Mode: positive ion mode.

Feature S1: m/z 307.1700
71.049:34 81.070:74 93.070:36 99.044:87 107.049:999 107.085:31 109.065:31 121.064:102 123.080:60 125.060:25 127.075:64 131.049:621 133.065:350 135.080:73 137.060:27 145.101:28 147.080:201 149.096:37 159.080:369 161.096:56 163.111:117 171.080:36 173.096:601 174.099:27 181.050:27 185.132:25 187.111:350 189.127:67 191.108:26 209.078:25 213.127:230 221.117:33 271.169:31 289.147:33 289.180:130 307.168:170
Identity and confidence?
Fragments with one fitting formula: 163.111 C11H15O+, 135.080 C9H11O+, 127.075 C7H11O2+, 123.080 C8H11O+, 121.064 C8H9O+, 107.049 C7H7O+, 99.044 C5H7O2+, 81.070 C6H9+. Observed at 3.8 min.

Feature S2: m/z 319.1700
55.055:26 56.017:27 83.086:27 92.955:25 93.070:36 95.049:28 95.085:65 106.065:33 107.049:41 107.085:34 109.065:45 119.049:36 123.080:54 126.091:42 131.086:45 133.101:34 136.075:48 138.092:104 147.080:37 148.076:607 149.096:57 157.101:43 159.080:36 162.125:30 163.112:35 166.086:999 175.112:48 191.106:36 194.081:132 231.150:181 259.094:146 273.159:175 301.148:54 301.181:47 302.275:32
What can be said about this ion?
Fragments with one fitting formula: 149.096 C10H13O+, 123.080 C8H11O+, 95.085 C7H11+. Observed at 3.8 min.

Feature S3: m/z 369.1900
71.050:98[C4H7O+] 83.085:134[C6H11+] 90.993:98 97.101:142[C7H13+] 99.044:518[C5H7O2+] 123.080:134[C8H11O+] 125.095:123[C8H13O+] 137.061:131[C8H9O2+] 149.095:206[C10H13O+] 159.116:115[C12H15+] 160.202:115 225.112:160[C12H17O4+] 298.308:141 369.187:999[C19H29O7+ (precursor)]
Identity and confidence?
Ion formula probably C19H29O7+. Observed at 3.8 min.
Chance of each structure for C19H28O7 [M+H]+: 0.07 COC(=O)CC1CCC2OC(CC=O)C3OC4(CCCCC4)OC3C2O1 | 0.05 CC(=CCO)C(=O)OC1C(=O)C(CO)=CC(OC(=O)C(C)C)C1C(C)C | 0.88 none of these

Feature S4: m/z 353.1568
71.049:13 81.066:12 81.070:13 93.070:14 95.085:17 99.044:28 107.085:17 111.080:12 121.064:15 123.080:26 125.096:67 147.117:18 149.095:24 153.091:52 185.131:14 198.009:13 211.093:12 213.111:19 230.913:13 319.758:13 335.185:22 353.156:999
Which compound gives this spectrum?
Fragments with one fitting formula: 153.091 C9H13O2+, 147.117 C11H15+, 125.096 C8H13O+, 123.080 C8H11O+, 121.064 C8H9O+, 111.080 C7H11O+, 107.085 C8H11+, 99.044 C5H7O2+, 95.085 C7H11+, 93.070 C7H9+, 81.070 C6H9+, 71.049 C4H7O+. Observed at 3.8 min.

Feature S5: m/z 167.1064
55.018:59[C3H3O+] 67.054:96[C5H7+] 69.034:54[C4H5O+ (C6H10O lost)] 69.070:44[C5H9+ (C5H6O2 lost)] 71.049:44[C4H7O+ (C6H8O lost)] 79.054:172[C6H7+ (C4H8O2 lost)] 81.070:169[C6H9+ (C4H6O2 lost)] 83.049:127[C5H7O+ (C5H8O lost)] 84.960:999 85.065:121[C5H9O+ (C5H6O lost)] 93.070:232[C7H9+ (C3H6O2 lost)] 95.049:101[C6H7O+ (C4H8O lost)] 95.085:148[C7H11+ (C3H4O2 lost)] 97.065:162[C6H9O+ (C4H6O lost)] 102.970:263 105.070:41[C8H9+ (C2H6O2 lost)] 107.049:120[C7H7O+ (C3H8O lost)] 107.085:491[C8H11+ (C2H4O2 lost)] 109.065:205[C7H9O+ (C3H6O lost)] 111.080:51[C7H11O+ (C3H4O lost)] 120.981:118 121.065:159[C8H9O+ (C2H6O lost)] 121.101:224[C9H13+ (CH2O2 lost)] 123.044:125[C7H7O2+ (C3H8 lost)] 123.080:85[C8H11O+ (C2H4O lost)] 124.052:46 125.060:186[C7H9O2+ (C3H6 lost)] 125.096:118[C8H13O+ (C2H2O lost)] 131.085:111[C10H11+ (2 H2O lost)] 139.075:108[C8H11O2+ (C2H4 lost)] 139.111:44[C9H15O+ (CO lost)] 143.997:58 149.060:116 149.096:151[C10H13O+ (H2O lost)] 149.132:52 167.106:533[C10H15O2+ (precursor)]
Annotation?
Ion C10H15O2+, likely [M+H]+ of C10H14O2; structure open. Observed at 3.8 min.

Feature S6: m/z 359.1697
55.055:100[C4H7+] 67.054:86[C5H7+] 69.034:60[C4H5O+] 81.070:58[C6H9+] 83.049:61[C5H7O+] 83.086:310[C6H11+] 87.044:926[C4H7O2+] 93.070:98[C7H9+] 95.049:48[C6H7O+] 97.101:747[C7H13+] 99.044:59[C5H7O2+] 105.070:59[C8H9+] 107.085:304[C8H11+] 109.101:44[C8H13+] 115.039:508[C5H7O3+] 119.085:61[C9H11+] 125.096:999[C8H13O+] 133.101:44[C10H13+] 135.080:186[C9H11O+] 145.101:52[C11H13+] 147.079:47[C10H11O+] 147.116:59[C11H15+] 149.095:43[C10H13O+] 151.039:47[C8H7O3+] 153.092:50[C9H13O2+] 171.065:96[C8H11O4+] 171.101:227[C9H15O3+] 181.049:49[C9H9O4+] 189.076:97[C8H13O5+] 189.112:706[C9H17O4+] 227.105:45 227.127:382[C12H19O4+] 240.077:45 245.138:247[C12H21O5+] 253.087:102 327.122:162
Identity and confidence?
Ion formula probably C17H27O8+. Observed at 3.7 min.

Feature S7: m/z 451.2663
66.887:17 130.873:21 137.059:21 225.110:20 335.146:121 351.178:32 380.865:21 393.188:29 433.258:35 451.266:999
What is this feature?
Ranked ion formulas (unconfirmed): C23H40NaO7+, score 0.58. Top candidate: [M+Na]+ of C23H40O7. Assuming C23H40NaO7+: peaks explained: 393.188 C19H30NaO7+, 351.178 C17H28NaO6+, 335.146 C16H24NaO6+, 225.110 C10H18NaO4+, 137.059 C8H9O2+. Observed at 3.7 min.

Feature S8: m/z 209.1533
55.018:160[C3H3O+] 69.034:295[C4H5O+] 71.049:321[C4H7O+] 81.070:229[C6H9+] 85.065:200[C5H9O+] 91.054:226[C7H7+] 93.033:275[C6H5O+] 93.070:315[C7H9+] 95.049:187[C6H7O+] 95.085:240[C7H11+] 97.065:321[C6H9O+] 99.044:165[C5H7O2+] 105.070:216[C8H9+] 106.041:540[C7H6O+•] 107.086:379[C8H11+] 109.065:196[C7H9O+] 119.086:172[C9H11+ (C4H10O2 lost)] 121.065:692[C8H9O+ (C5H12O lost)] 121.101:351[C9H13+ (C4H8O2 lost)] 123.080:381[C8H11O+ (C5H10O lost)] 123.117:166[C9H15+ (C4H6O2 lost)] 125.060:823[C7H9O2+ (C6H12 lost)] 133.101:288[C10H13+ (C3H8O2 lost)] 135.080:216[C9H11O+ (C4H10O lost)] 135.117:195[C10H15+ (C3H6O2 lost)] 139.112:233[C9H15O+ (C4H6O lost)] 145.101:173[C11H13+ (C2H8O2 lost)] 149.060:999 149.096:378[C10H13O+ (C3H8O lost)] 151.075:174[C9H11O2+ (C4H10 lost)] 151.112:502[C10H15O+ (C3H6O lost)] 163.113:279[C11H15O+ (C2H6O lost)] 177.054:515 181.086:234 191.106:270 209.153:522[C13H21O2+ (precursor)]
What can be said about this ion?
Ion C13H21O2+, likely [M+H]+ of C13H20O2; structure open. Observed at 3.8 min.

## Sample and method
Organism or sample type: Homo sapiens
Mass spectrometer: Q Exactive
Treatment: baseline (normal sleep)
Material: stool
Time: visit 1
Extract: ethanol-water (9:1)
Method: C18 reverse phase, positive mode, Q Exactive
Title: ONR Primary - Stool
MassIVE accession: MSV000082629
